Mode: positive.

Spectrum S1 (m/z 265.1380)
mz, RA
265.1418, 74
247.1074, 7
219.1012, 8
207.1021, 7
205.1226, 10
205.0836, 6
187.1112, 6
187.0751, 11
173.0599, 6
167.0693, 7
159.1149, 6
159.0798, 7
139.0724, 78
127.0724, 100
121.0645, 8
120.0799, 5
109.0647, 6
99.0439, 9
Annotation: By mass alone: 121.0645 C8H9O+, 120.0799 C8H10N+, 109.0647 C7H9O+, 99.0439 C5H7O2+. RT 65 s.

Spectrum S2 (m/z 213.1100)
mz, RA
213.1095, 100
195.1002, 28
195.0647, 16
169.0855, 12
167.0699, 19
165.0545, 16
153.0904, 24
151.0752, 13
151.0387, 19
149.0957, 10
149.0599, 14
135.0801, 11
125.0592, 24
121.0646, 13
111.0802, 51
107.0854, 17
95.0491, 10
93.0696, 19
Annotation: C9H18NaO4+; most likely C9H18O4 as [M+Na]+. No structure assigned. This scan alone may not settle the call. RT 67 s.
Annotated peaks: m/z 93.0696 C7H9+ | m/z 95.0491 C6H7O+ | m/z 107.0854 C8H11+ | m/z 111.0802 C7H11O+ | m/z 121.0646 C8H9O+ (CH9NaO3 lost) | m/z 125.0592 C7H9O2+ (C2H9NaO2 lost) | m/z 135.0801 C9H11O+ (H7NaO3 lost) | m/z 153.0904 C9H13O2+ (H5NaO2 lost) | m/z 213.1095 precursor

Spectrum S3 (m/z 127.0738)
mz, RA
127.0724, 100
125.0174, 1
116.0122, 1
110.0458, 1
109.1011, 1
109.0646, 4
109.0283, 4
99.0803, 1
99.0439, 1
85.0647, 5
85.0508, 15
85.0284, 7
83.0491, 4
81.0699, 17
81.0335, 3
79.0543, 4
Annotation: By mass alone: 109.0646 C7H9O+, 99.0803 C6H11O+, 99.0439 C5H7O2+, 85.0647 C5H9O+, 85.0284 C4H5O2+, 83.0491 C5H7O+, 81.0699 C6H9+, 81.0335 C5H5O+, 79.0543 C6H7+. RT 68 s.

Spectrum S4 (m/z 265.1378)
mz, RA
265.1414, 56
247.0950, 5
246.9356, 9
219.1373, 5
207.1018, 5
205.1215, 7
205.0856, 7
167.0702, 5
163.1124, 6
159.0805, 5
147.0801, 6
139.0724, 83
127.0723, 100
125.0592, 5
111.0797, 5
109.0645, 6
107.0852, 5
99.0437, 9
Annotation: By mass alone: 109.0645 C7H9O+, 107.0852 C8H11+, 99.0437 C5H7O2+. RT 71 s.

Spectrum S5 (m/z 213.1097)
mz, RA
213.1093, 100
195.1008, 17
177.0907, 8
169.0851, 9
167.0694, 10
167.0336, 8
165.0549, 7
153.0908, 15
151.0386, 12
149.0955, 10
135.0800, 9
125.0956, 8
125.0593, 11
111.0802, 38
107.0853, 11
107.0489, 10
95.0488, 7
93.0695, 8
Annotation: C9H18NaO4+; most likely C9H18O4 as [M+Na]+. No structure assigned. This scan alone may not settle the call. RT 72 s.
Annotated peaks: m/z 93.0695 C7H9+ | m/z 95.0488 C6H7O+ | m/z 107.0489 C7H7O+ | m/z 107.0853 C8H11+ | m/z 111.0802 C7H11O+ | m/z 125.0593 C7H9O2+ (C2H9NaO2 lost) | m/z 125.0956 C8H13O+ (CH5NaO3 lost) | m/z 135.0800 C9H11O+ (H7NaO3 lost) | m/z 153.0908 C9H13O2+ (H5NaO2 lost) | m/z 213.1093 precursor

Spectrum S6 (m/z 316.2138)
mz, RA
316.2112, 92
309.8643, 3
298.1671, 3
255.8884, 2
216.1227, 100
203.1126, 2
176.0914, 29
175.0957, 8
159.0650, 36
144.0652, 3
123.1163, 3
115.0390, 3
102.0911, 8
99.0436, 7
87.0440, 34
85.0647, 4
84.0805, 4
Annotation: By mass alone: 102.0911 C5H12NO+, 99.0436 C5H7O2+, 87.0440 C4H7O2+. RT 72 s.

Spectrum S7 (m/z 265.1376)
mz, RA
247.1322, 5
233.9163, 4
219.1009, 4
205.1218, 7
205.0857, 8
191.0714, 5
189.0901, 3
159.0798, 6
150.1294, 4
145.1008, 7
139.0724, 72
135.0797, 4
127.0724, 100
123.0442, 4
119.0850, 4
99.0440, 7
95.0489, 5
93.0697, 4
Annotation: By mass alone: 145.1008 C11H13+, 99.0440 C5H7O2+, 95.0489 C6H7O+. RT 76 s.

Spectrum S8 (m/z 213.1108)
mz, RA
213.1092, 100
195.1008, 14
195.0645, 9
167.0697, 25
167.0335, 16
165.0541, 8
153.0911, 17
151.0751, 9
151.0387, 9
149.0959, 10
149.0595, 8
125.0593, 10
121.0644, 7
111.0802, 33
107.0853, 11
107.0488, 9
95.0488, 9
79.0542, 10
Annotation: Losses from the precursor: H2O to 195.1008, C2H6O to 167.0697, CH2O2 + H2O to 149.0959. By mass alone: 153.0911 C9H13O2+, 149.0959 C10H13O+, 125.0593 C7H9O2+, 121.0644 C8H9O+, 111.0802 C7H11O+, 107.0853 C8H11+, 107.0488 C7H7O+, 95.0488 C6H7O+, 79.0542 C6H7+. RT 79 s.

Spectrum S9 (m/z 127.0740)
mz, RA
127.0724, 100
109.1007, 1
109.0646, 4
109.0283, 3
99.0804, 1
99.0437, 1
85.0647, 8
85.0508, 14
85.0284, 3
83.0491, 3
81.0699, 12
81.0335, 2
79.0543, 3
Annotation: Losses from the precursor: H2O to 109.0646. By mass alone: 109.0646 C7H9O+, 99.0804 C6H11O+, 99.0437 C5H7O2+, 85.0647 C5H9O+, 85.0284 C4H5O2+, 83.0491 C5H7O+, 81.0699 C6H9+, 81.0335 C5H5O+, 79.0543 C6H7+. RT 80 s.

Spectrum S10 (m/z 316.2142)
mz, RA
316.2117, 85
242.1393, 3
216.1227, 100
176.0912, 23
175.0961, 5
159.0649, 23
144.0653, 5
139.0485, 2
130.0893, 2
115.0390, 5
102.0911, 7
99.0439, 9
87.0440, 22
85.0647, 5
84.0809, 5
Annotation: By mass alone: 102.0911 C5H12NO+, 99.0439 C5H7O2+, 87.0440 C4H7O2+. RT 80 s.

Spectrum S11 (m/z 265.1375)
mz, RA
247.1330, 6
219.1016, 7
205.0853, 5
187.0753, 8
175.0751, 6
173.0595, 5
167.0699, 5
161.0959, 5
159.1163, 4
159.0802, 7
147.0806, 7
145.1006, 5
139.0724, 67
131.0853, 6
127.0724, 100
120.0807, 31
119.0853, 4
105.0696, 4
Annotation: Best ion formula, uncertain: C7H13N12+. This spectrum alone may not be enough to confirm it. RT 82 s.
Chance of each structure for C7H12N12 [M+H]+: Nc1nc(N)nc(NCNc2nc(N)nc(N)n2)n1 (31%) | not listed (69%)

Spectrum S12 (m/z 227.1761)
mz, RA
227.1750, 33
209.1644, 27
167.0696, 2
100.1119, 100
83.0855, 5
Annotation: [M+H]+ of C12H22N2O2; best candidate, uncertain: 1,8-diazacyclotetradecane-2,7-dione, O=C1CCCCC(=O)NCCCCCCN1. RT 83 s.
Annotated peaks: m/z 83.0855 C6H11+ | m/z 100.1119 C6H14N+ | m/z 209.1644 C12H21N2O+ (H2O lost) | m/z 227.1750 precursor
Chance of each structure for C12H22N2O2 [M+H]+: 1,8-diazacyclotetradecane-2,7-dione, O=C1CCCCC(=O)NCCCCCCN1 (64%) | not listed (36%)

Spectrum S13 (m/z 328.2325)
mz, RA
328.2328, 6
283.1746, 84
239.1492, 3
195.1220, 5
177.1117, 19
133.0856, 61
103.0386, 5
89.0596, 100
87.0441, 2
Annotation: [M+NH4]+ of C14H30O7; best candidate, uncertain: CCOCCOCCOCCOCCOCCOCCO. Class: Organooxygen compounds. RT 91 s.
Annotated peaks: m/z 89.0596 C4H9O2+ | m/z 103.0386 C4H7O3+ | m/z 133.0856 C6H13O3+ | m/z 177.1117 C8H17O4+ | m/z 195.1220 C8H19O5+ | m/z 283.1746 C12H27O7+ (C2H7N lost) | m/z 328.2328 precursor
Chance of each structure for C14H30O7 [M+NH4]+: CCOCCOCCOCCOCCOCCOCCO (63%) | not listed (37%)

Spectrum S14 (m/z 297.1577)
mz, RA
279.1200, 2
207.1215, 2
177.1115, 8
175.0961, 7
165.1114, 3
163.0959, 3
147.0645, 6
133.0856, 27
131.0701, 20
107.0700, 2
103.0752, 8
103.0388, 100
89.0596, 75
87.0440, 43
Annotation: Likely magnesium adduct ion: MgC17H23NO2+. RT 92 s.

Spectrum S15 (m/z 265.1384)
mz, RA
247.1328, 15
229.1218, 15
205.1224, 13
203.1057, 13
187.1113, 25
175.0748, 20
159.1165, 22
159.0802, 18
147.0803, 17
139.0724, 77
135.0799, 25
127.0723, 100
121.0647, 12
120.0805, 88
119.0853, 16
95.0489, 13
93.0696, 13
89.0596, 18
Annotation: By mass alone: 159.1165 C12H15+, 135.0799 C9H11O+, 121.0647 C8H9O+, 120.0805 C8H10N+, 119.0853 C9H11+, 95.0489 C6H7O+, 93.0696 C7H9+, 89.0596 C4H9O2+. RT 93 s.

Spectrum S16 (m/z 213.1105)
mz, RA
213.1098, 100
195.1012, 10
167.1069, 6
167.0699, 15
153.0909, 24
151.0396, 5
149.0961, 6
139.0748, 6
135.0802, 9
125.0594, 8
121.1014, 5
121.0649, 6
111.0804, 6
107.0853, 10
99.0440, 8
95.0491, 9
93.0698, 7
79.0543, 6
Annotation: Best ion formula, uncertain: C9H18NaO4+. This spectrum alone may not be enough to confirm it. RT 93 s.
Annotated peaks: m/z 79.0543 C6H7+ | m/z 93.0698 C7H9+ | m/z 95.0491 C6H7O+ | m/z 99.0440 C5H7O2+ | m/z 107.0853 C8H11+ | m/z 111.0804 C7H11O+ | m/z 121.0649 C8H9O+ (CH9NaO3 lost) | m/z 121.1014 C9H13+ (H5NaO4 lost) | m/z 125.0594 C7H9O2+ (C2H9NaO2 lost) | m/z 135.0802 C9H11O+ (H7NaO3 lost) | m/z 139.0748 C8H11O2+ (CH7NaO2 lost) | m/z 153.0909 C9H13O2+ (H5NaO2 lost) | m/z 213.1098 precursor

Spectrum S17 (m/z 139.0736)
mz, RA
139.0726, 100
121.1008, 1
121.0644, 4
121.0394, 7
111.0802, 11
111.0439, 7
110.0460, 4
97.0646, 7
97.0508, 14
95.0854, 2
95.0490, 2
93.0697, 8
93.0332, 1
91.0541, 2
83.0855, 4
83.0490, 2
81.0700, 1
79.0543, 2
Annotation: By mass alone: 121.0644 C8H9O+, 111.0802 C7H11O+, 111.0439 C6H7O2+, 97.0646 C6H9O+, 97.0508 C3H5N4+, 95.0854 C7H11+, 95.0490 C6H7O+, 93.0697 C7H9+, 93.0332 C6H5O+, 91.0541 C7H7+, 83.0855 C6H11+, 83.0490 C5H7O+, 81.0700 C6H9+, 79.0543 C6H7+. RT 95 s.

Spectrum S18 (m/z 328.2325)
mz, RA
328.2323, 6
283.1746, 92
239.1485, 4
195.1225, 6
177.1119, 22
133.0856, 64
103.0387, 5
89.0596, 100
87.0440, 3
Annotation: [M+NH4]+ of C14H30O7; best candidate, uncertain: CCOCCOCCOCCOCCOCCOCCO. Class: Organooxygen compounds. RT 96 s.
Annotated peaks: m/z 89.0596 C4H9O2+ | m/z 103.0387 C4H7O3+ | m/z 133.0856 C6H13O3+ | m/z 177.1119 C8H17O4+ | m/z 195.1225 C8H19O5+ | m/z 239.1485 C10H23O6+ (C4H11NO lost) | m/z 283.1746 C12H27O7+ (C2H7N lost) | m/z 328.2323 precursor
Chance of each structure for C14H30O7 [M+NH4]+: CCOCCOCCOCCOCCOCCOCCO (63%) | not listed (37%)

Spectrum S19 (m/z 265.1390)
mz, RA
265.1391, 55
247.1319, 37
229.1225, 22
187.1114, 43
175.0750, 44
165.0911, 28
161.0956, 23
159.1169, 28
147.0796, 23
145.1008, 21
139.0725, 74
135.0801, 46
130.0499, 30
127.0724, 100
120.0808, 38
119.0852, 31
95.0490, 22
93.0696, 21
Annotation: By mass alone: 130.0499 C5H8NO3+, 95.0490 C6H7O+, 93.0696 C7H9+. RT 98 s.

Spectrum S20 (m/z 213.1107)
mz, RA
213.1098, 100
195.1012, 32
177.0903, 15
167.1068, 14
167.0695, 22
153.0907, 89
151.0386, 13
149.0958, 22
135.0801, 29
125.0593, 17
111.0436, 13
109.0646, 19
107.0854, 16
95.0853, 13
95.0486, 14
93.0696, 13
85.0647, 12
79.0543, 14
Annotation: Losses from the precursor: H2O to 195.1012, C2H6O to 167.0695, C2H4O2 to 153.0907, CH2O2 + H2O to 149.0958. By mass alone: 167.1068 C10H15O2+, 149.0958 C10H13O+, 135.0801 C9H11O+, 125.0593 C7H9O2+, 111.0436 C6H7O2+, 109.0646 C7H9O+, 107.0854 C8H11+, 95.0853 C7H11+, 93.0696 C7H9+, 85.0647 C5H9O+, 79.0543 C6H7+. RT 99 s.

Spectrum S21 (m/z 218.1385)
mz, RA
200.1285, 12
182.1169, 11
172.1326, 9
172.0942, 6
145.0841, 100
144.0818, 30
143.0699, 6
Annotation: Best ion formula, uncertain: C10H20NO4+. Some main peaks are unassigned, so the spectrum may be mixed. RT 102 s.

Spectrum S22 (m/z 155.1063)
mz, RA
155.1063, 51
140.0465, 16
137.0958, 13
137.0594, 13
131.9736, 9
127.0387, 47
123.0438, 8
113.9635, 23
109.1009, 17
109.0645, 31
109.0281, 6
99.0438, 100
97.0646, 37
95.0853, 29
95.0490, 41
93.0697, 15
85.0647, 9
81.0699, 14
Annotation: C9H15O2+; most likely C9H14O2 as [M+H]+. No structure assigned. RT 102 s.
Annotated peaks: m/z 81.0699 C6H9+ (C3H6O2 lost) | m/z 85.0647 C5H9O+ (C4H6O lost) | m/z 93.0697 C7H9+ (C2H6O2 lost) | m/z 95.0490 C6H7O+ (C3H8O lost) | m/z 95.0853 C7H11+ (C2H4O2 lost) | m/z 97.0646 C6H9O+ (C3H6O lost) | m/z 99.0438 C5H7O2+ (C4H8 lost) | m/z 109.0645 C7H9O+ (C2H6O lost) | m/z 109.1009 C8H13+ (CH2O2 lost) | m/z 137.0958 C9H13O+ (H2O lost) | m/z 155.1063 precursor

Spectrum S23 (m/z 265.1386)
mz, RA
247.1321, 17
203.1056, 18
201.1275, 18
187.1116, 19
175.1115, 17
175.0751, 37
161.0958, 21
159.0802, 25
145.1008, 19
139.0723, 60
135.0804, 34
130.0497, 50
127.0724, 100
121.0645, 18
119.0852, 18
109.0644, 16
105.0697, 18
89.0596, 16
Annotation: By mass alone: 135.0804 C9H11O+, 130.0497 C5H8NO3+, 105.0697 C8H9+, 89.0596 C4H9O2+. RT 104 s.

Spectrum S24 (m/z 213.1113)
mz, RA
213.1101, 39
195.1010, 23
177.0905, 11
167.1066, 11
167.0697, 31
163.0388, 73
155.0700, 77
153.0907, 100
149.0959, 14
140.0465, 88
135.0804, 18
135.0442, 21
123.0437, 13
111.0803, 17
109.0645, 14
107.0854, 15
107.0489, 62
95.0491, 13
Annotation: Best ion formula, uncertain: C11H17O4+. This scan alone may not settle the call. RT 105 s.
Annotated peaks: m/z 95.0491 C6H7O+ | m/z 107.0489 C7H7O+ | m/z 107.0854 C8H11+ | m/z 109.0645 C7H9O+ | m/z 111.0803 C7H11O+ | m/z 123.0437 C7H7O2+ (C4H10O2 lost) | m/z 135.0442 C8H7O2+ (C3H10O2 lost) | m/z 135.0804 C9H11O+ (C2H6O3 lost) | m/z 140.0465 C7H8O3+• | m/z 149.0959 C10H13O+ (CH2O2 + H2O lost) | m/z 153.0907 C9H13O2+ (C2H4O2 lost) | m/z 155.0700 C8H11O3+ (C3H6O lost) | m/z 167.0697 C9H11O3+ (C2H6O lost) | m/z 167.1066 C10H15O2+ (CH2O2 lost) | m/z 177.0905 C11H13O2+ (2 H2O lost) | m/z 195.1010 C11H15O3+ (H2O lost) | m/z 213.1101 precursor

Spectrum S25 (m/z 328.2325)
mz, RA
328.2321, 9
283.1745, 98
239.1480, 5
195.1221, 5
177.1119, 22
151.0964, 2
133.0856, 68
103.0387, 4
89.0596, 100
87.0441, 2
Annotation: [M+NH4]+ of C14H30O7; best candidate, uncertain: CCOCCOCCOCCOCCOCCOCCO. Class: Organooxygen compounds. RT 107 s.
Annotated peaks: m/z 89.0596 C4H9O2+ | m/z 103.0387 C4H7O3+ | m/z 133.0856 C6H13O3+ | m/z 177.1119 C8H17O4+ | m/z 195.1221 C8H19O5+ | m/z 239.1480 C10H23O6+ (C4H11NO lost) | m/z 283.1745 C12H27O7+ (C2H7N lost) | m/z 328.2321 precursor
Chance of each structure for C14H30O7 [M+NH4]+: CCOCCOCCOCCOCCOCCOCCO (63%) | not listed (37%)

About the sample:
Study organism: Homo sapiens
Mass spectrometer: Q Exactive
Material: surface swab
Extract: ethanol
Setting: house
Title: Homechem LCMS data
Repository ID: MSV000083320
